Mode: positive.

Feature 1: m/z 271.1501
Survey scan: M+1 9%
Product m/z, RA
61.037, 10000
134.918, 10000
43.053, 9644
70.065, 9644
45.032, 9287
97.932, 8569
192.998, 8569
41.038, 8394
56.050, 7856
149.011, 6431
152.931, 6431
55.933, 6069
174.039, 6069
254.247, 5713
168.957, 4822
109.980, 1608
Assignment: By mass alone: 70.065 C4H8N+, 56.050 C3H6N+, 45.032 C2H5O+, 43.053 C3H7+, 41.038 C3H5+. Commonly read as 70.065 (proline immonium), though other structures fit. Elutes at 1332 s. CE 20.

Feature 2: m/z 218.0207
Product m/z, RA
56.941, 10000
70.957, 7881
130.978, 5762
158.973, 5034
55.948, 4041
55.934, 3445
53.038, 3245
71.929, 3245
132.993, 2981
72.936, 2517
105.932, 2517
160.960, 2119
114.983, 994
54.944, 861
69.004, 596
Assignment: Likely inorganic or metal-containing ion. Elutes at 1332 s. CE 20.

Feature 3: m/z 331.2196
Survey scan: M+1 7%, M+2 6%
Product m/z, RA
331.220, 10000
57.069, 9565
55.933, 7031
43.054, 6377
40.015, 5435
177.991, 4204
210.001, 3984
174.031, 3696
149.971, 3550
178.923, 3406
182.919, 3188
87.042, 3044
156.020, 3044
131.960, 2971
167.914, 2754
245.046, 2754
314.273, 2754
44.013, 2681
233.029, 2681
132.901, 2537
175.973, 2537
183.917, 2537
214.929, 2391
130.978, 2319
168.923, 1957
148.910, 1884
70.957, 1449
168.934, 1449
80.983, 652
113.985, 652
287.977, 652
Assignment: By mass alone: 87.042 C4H7O2+, 57.069 C4H9+, 43.054 C3H7+. Elutes at 1332 s. CE 20.

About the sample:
Source: Homo sapiens
Mass spectrometer: Bruker TIMS tof MS
Sample metadata: extract: FASP filtrate; material: urine; factor: Metabolite peak Area; sample source: Urine
Data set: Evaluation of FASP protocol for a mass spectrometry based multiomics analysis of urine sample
